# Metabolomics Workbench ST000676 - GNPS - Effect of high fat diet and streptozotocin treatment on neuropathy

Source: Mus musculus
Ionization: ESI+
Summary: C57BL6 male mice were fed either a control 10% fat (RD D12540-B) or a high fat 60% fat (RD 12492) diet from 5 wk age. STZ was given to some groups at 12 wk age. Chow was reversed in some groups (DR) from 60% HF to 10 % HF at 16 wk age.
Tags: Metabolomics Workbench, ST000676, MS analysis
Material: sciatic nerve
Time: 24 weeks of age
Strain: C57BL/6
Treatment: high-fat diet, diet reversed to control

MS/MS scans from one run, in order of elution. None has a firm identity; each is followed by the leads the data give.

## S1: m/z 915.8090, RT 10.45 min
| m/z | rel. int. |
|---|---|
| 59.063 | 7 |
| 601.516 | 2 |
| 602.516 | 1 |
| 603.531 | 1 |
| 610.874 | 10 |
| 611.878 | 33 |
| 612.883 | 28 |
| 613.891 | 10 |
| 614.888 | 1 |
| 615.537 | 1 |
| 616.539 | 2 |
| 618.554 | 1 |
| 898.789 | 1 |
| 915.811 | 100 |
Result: Ion formula probably C57H107N2O6+. This ion alone may not settle the call.

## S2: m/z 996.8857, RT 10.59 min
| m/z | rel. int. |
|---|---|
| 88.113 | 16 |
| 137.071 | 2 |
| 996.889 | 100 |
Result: Ion formula probably C64H116NO6+. What was isolated is the M+2 isotope of that ion. Confidence 0.62.

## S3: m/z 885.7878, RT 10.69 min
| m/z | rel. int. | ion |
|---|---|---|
| 341.305 | 1 | C21H41O3+ |
| 527.481 | 1 | C36H63O2+ |
| 537.521 | 2 | C35H69O3+ |
| 538.526 | 2 |  |
| 545.490 | 1 | C36H65O3+ |
| 601.517 | 14 | C39H69O4+ |
| 603.534 | 19 | C39H71O4+ |
| 605.550 | 3 | C39H73O4+ |
| 612.540 | 1 |  |
| 626.521 | 1 |  |
| 629.551 | 1 | C41H73O4+ |
| 867.780 | 5 | C57H103O5+ |
| 868.779 | 2 |  |
| 885.789 | 100 | C57H105O6+ (precursor) |
Result: Ion formula probably C57H105O6+.

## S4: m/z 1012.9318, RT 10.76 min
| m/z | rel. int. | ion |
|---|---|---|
| 88.113 | 3 |  |
| 102.128 | 7 |  |
| 114.091 | 1 |  |
| 603.534 | 1 | C39H71O4+ |
| 604.534 | 1 |  |
| 606.556 | 1 |  |
| 617.547 | 3 | C40H73O4+ |
| 619.556 | 1 | C39H73NO4+• |
| 911.809 | 2 | C59H107O6+ |
| 954.788 | 1 |  |
| 995.728 | 1 |  |
| 1009.692 | 1 |  |
| 1012.917 | 100 | C65H122NO6+ (precursor) |
Result: The ion is C65H122NO6+. This scan alone may not settle the call. Confidence 0.96.

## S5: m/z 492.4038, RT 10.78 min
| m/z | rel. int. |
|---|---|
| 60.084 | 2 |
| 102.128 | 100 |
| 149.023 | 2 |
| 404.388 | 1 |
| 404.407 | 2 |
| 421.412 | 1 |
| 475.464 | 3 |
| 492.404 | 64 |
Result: Ion formula probably C30H54NO4+. Confidence 0.81.

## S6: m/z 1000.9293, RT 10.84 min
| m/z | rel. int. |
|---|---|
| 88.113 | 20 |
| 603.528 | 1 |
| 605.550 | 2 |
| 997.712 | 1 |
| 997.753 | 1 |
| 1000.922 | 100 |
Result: Ion formula probably C64H122NO6+.

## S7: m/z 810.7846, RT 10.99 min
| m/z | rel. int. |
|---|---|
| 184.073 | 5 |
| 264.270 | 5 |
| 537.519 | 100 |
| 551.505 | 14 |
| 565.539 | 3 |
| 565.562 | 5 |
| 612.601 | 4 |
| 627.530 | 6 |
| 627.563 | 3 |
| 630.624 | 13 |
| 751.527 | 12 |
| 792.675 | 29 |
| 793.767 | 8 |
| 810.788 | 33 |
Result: Ion formula probably C51H104NO5+. This scan alone may not settle the call.

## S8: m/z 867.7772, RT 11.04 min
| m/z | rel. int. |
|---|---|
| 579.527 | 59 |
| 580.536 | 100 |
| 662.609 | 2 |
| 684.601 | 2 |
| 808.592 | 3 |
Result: The ion is C55H104NaO5+. This ion alone may not settle the call.

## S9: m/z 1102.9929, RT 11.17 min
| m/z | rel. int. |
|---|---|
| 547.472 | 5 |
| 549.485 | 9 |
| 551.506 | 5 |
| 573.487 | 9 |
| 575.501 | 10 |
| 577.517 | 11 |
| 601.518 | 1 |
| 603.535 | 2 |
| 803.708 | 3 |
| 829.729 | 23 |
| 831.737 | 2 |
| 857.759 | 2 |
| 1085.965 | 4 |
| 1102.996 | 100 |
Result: Ion formula probably C69H132NO8+.

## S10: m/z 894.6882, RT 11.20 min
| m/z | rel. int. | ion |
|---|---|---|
| 184.074 | 1 |  |
| 549.561 | 2 | C37H73O2+ |
| 579.531 | 8 |  |
| 592.564 | 1 |  |
| 593.560 | 2 | C40H74NaO+ |
| 594.572 | 1 |  |
| 597.490 | 1 |  |
| 607.564 | 17 |  |
| 621.577 | 2 | C38H78NaO4+ |
| 689.651 | 1 |  |
| 711.619 | 4 |  |
| 835.618 | 6 | C47H89NaO8P+ |
| 877.818 | 1 |  |
| 894.698 | 100 | C50H98NNaO8P+ (precursor) |
Result: Probably PC 42:1, C50H98NO8P, as [M+Na]+. Confidence 0.72.

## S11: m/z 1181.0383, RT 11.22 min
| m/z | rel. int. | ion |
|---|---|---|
| 577.526 | 1 |  |
| 599.501 | 8 |  |
| 601.519 | 17 |  |
| 603.535 | 9 |  |
| 605.549 | 1 |  |
| 857.762 | 1 |  |
| 865.760 | 1 |  |
| 879.734 | 1 |  |
| 881.760 | 33 | C57H101O6+ |
| 883.775 | 12 | C57H103O6+ |
| 907.776 | 2 | C59H103O6+ |
| 1164.019 | 5 | C75H135O8+ |
| 1177.299 | 1 |  |
| 1181.045 | 100 | C75H138NO8+ (precursor) |
Result: Ion formula probably C75H138NO8+. Likely class: Glycerolipids. Confidence 0.65.

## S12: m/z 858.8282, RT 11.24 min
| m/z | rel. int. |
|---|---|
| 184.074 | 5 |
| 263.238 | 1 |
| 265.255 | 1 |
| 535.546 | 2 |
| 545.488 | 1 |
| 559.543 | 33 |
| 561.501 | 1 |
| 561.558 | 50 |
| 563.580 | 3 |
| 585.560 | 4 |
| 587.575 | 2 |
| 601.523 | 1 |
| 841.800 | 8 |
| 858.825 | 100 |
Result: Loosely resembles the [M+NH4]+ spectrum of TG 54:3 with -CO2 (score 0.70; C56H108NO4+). Losses from the precursor: NH3 to 841.800.

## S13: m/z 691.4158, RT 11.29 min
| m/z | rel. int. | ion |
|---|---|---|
| 301.140 | 33 | C16H22NaO4+ |
| 413.265 | 100 | C24H38NaO4+ |
| 691.415 | 32 | C40H60NaO8+ (precursor) |
Result: Ion formula probably C40H60NaO8+. Confidence 0.90.

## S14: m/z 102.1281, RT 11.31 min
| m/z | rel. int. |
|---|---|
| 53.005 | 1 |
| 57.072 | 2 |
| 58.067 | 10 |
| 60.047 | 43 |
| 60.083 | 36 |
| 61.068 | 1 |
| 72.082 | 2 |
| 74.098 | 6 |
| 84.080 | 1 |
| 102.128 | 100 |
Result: Ion formula probably C6H16N+.

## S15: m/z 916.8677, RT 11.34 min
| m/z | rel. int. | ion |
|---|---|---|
| 59.062 | 7 |  |
| 577.517 | 19 | C37H69O4+ |
| 601.519 | 21 |  |
| 603.534 | 46 | C39H71O4+ |
| 617.562 | 100 |  |
| 619.598 | 92 | C41H79O3+ |
| 631.558 | 5 |  |
| 643.601 | 12 | C43H79O3+ |
| 645.618 | 6 | C43H81O3+ |
| 829.555 | 6 |  |
| 858.712 | 6 |  |
| 899.776 | 5 |  |
| 899.836 | 19 |  |
| 913.879 | 4 |  |
Result: The ion is C59H114NO5+. Likely class: Glycerolipids. This scan alone may not settle the call. Confidence 0.91.

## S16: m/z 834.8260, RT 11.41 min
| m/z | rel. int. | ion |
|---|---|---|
| 257.247 | 1 |  |
| 265.252 | 1 |  |
| 535.545 | 78 | C36H71O2+ |
| 561.560 | 80 | C38H73O2+ |
| 563.572 | 7 |  |
| 589.594 | 1 |  |
| 747.487 | 1 |  |
| 817.800 | 4 | C54H105O4+ |
| 834.826 | 100 | C54H108NO4+ (precursor) |
Result: Ion formula probably C54H108NO4+. Likely class: Fatty Acyls. Confidence 0.63.

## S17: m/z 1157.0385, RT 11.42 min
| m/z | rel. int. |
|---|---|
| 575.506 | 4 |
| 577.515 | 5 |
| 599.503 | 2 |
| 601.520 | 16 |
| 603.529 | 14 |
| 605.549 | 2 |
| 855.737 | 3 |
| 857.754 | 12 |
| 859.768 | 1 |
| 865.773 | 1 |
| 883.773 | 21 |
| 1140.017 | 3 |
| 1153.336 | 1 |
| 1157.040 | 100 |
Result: Likely formula C73H134O8 ([M+NH4]+, ion C73H138NO8+).

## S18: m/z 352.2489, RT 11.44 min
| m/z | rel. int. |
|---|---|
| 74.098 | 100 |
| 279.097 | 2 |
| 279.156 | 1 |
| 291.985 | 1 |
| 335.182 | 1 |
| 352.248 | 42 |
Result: Ion formula probably C20H34NO4+. This scan alone may not settle the call.

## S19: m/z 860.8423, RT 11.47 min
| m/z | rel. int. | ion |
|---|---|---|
| 184.072 | 1 |  |
| 535.541 | 1 |  |
| 559.548 | 5 |  |
| 561.484 | 1 |  |
| 561.561 | 40 | C38H73O2+ |
| 563.506 | 2 |  |
| 563.574 | 42 | C38H75O2+ |
| 575.502 | 2 |  |
| 587.577 | 21 | C40H75O2+ |
| 589.592 | 3 | C40H77O2+ |
| 601.520 | 1 |  |
| 675.625 | 4 | C44H83O4+ |
| 843.816 | 3 | C56H107O4+ |
| 860.844 | 100 | C56H110NO4+ (precursor) |
Result: Ion formula probably C56H110NO4+. Confidence 0.52.

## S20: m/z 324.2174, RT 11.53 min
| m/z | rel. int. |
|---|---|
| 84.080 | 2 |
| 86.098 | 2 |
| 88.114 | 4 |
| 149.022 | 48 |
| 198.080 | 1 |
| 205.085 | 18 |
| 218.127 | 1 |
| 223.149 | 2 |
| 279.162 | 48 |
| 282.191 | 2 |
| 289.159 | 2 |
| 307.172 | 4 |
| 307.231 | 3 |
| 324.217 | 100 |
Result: The ion is C18H30NO4+. This scan alone may not settle the call.

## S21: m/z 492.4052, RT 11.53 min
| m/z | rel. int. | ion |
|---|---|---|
| 60.083 | 3 |  |
| 102.128 | 100 | C6H16N+ |
| 149.022 | 2 |  |
| 404.389 | 4 | C27H50NO+ |
| 475.298 | 1 |  |
| 475.450 | 2 |  |
| 492.402 | 58 | C30H54NO4+ (precursor) |
Result: Ion formula probably C30H54NO4+. Confidence 0.74.

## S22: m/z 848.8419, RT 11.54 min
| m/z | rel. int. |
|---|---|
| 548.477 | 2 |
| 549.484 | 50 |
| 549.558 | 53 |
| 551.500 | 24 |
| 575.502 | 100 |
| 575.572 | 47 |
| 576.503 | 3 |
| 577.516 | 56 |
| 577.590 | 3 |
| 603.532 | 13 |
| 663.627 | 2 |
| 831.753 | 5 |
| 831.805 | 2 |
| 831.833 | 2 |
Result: Ion formula probably C55H110NO4+. This ion alone may not settle the call.

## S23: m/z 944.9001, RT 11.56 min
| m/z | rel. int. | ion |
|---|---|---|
| 59.063 | 3 |  |
| 88.114 | 2 |  |
| 575.503 | 5 | C37H67O4+ |
| 601.518 | 13 |  |
| 603.534 | 5 | C39H71O4+ |
| 617.593 | 2 |  |
| 619.596 | 3 |  |
| 643.594 | 5 |  |
| 645.616 | 76 | C43H81O3+ |
| 647.632 | 100 | C43H83O3+ |
| 671.630 | 14 | C45H83O3+ |
| 673.651 | 2 |  |
| 886.726 | 2 |  |
| 927.872 | 27 | C61H115O5+ |
Result: Ion formula probably C61H118NO5+.

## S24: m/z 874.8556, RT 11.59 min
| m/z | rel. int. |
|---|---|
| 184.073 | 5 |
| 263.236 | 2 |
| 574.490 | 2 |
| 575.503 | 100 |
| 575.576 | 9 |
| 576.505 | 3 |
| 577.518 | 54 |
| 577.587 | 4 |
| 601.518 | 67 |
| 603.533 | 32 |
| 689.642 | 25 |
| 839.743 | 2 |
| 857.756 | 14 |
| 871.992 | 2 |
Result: Ion formula probably C57H112NO4+. This ion alone may not settle the call.

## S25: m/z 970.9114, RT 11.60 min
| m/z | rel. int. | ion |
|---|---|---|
| 88.114 | 7 |  |
| 601.520 | 17 | C39H69O4+ |
| 603.543 | 7 |  |
| 647.628 | 9 |  |
| 671.637 | 63 |  |
| 673.649 | 100 | C45H85O3+ |
| 697.651 | 6 | C47H85O3+ |
| 845.536 | 7 |  |
| 875.593 | 6 |  |
| 885.769 | 6 |  |
| 935.889 | 5 |  |
| 953.893 | 46 | C63H117O5+ |
Result: Ion formula probably C63H120NO5+. This ion alone may not settle the call. Confidence 0.62.

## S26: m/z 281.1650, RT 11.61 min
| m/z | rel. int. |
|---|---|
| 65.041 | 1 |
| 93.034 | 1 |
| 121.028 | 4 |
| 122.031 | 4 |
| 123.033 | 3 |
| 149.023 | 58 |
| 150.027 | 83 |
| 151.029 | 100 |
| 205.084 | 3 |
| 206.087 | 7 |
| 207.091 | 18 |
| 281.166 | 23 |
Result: Ion formula probably C16H23O4+. What was isolated is the M+2 isotope of that ion.

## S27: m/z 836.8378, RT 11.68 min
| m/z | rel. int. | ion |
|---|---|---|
| 257.248 | 1 |  |
| 535.544 | 12 | C36H71O2+ |
| 537.488 | 2 |  |
| 563.501 | 2 |  |
| 563.575 | 100 | C38H75O2+ |
| 577.520 | 2 |  |
| 651.534 | 2 |  |
| 653.602 | 3 |  |
| 777.594 | 7 |  |
| 819.817 | 2 |  |
| 836.841 | 95 | C54H110NO4+ (precursor) |
Result: Ion formula probably C54H110NO4+. Confidence 0.60.

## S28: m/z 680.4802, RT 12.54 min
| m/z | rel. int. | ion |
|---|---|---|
| 495.261 | 12 |  |
| 551.320 | 10 |  |
| 551.346 | 4 |  |
| 607.396 | 22 |  |
| 663.453 | 100 | C42H64O4P+ |
| 680.479 | 38 | C42H67NO4P+ (precursor) |
Result: Ion formula probably C42H67NO4P+. This ion alone may not settle the call. Confidence 0.81.
